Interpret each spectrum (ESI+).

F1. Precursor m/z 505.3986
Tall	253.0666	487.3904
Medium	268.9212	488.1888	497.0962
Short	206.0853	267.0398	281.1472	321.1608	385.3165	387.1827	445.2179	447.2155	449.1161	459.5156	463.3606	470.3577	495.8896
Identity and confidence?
Best ion formula, uncertain: C30H53N2O4+. Elutes at 25.9 min.

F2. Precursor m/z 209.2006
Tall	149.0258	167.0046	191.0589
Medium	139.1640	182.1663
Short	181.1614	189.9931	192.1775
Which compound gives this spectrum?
The ion is C13H25N2+. This scan alone may not settle the call. Much of the strong signal is not assigned to this ion. Elutes at 25.9 min.

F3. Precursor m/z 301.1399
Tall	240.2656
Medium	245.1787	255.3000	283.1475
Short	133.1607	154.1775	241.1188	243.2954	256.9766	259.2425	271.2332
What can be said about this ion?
The ion is C16H22NaO4+. This ion alone may not settle the call. Elutes at 26.0 min.

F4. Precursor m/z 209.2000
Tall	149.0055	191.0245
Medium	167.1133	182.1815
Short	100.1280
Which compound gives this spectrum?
Best ion formula, uncertain: C13H25N2+. This scan alone may not settle the call. Much of the strong signal is not assigned to this ion. Elutes at 26.2 min.

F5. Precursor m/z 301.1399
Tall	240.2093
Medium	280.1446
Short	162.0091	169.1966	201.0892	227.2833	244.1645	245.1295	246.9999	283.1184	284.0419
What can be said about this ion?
Best ion formula, uncertain: C16H22NaO4+. This scan alone may not settle the call. Elutes at 26.3 min.

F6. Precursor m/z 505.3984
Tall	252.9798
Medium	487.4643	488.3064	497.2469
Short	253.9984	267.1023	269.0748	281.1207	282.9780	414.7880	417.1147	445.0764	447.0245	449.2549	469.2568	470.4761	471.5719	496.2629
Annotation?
Best ion formula, uncertain: C30H53N2O4+. This scan alone may not settle the call. Elutes at 26.4 min.

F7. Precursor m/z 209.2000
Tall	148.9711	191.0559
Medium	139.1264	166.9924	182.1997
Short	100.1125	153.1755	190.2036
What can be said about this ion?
The ion is C13H25N2+. This scan alone may not settle the call. Much of the strong signal is not assigned to this ion. Elutes at 26.4 min.

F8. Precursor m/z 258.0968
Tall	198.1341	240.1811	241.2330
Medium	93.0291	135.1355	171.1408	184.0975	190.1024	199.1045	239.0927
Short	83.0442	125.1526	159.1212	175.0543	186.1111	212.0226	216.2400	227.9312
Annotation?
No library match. Formula: undetermined. Mass differences fit C2H2O3 to 184.0975. Elutes at 26.5 min.

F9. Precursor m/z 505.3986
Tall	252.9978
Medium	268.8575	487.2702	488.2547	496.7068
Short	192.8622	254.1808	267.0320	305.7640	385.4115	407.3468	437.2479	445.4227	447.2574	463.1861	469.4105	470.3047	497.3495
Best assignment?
Best ion formula, uncertain: C30H53N2O4+. This scan alone may not settle the call. Much of the strong signal is not assigned to this ion. Elutes at 26.5 min.

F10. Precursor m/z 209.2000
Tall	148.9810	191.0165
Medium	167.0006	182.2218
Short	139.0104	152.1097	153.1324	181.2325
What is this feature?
Best ion formula, uncertain: C13H25N2+. This scan alone may not settle the call. Much of the strong signal is not assigned to this ion. Elutes at 26.6 min.

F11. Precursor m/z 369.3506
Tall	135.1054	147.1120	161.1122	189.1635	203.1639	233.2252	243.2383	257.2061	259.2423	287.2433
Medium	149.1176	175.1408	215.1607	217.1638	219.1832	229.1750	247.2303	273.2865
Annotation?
The ion is C27H45+. This scan alone may not settle the call. Much of the strong signal is not assigned to this ion. Elutes at 26.7 min.

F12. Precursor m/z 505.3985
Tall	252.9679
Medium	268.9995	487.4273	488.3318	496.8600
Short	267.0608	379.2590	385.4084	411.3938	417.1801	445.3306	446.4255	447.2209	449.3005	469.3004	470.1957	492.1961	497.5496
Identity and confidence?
Best ion formula, uncertain: C30H53N2O4+. This scan alone may not settle the call. Much of the strong signal is not assigned to this ion. Elutes at 26.7 min.

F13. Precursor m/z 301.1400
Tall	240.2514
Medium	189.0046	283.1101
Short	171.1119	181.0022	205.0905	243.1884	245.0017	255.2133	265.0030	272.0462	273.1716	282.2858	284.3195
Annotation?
Best ion formula, uncertain: C16H22NaO4+. This ion alone may not settle the call. Elutes at 26.7 min.

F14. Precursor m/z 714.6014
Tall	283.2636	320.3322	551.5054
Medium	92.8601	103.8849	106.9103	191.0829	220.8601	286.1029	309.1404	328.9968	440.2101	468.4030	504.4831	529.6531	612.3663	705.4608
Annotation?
Best ion formula, uncertain: C45H80NO5+. Elutes at 26.8 min.

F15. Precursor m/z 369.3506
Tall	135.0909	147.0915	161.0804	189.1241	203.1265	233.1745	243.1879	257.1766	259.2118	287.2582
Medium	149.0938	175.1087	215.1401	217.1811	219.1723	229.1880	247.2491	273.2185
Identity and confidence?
Best ion formula, uncertain: C27H45+. This scan alone may not settle the call. Much of the strong signal is not assigned to this ion. Elutes at 26.8 min.

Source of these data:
Acquired on: LTQ Velos ETD
Run type: pooled QC
Method: lipidomics LC-MS/MS positive mode
Study: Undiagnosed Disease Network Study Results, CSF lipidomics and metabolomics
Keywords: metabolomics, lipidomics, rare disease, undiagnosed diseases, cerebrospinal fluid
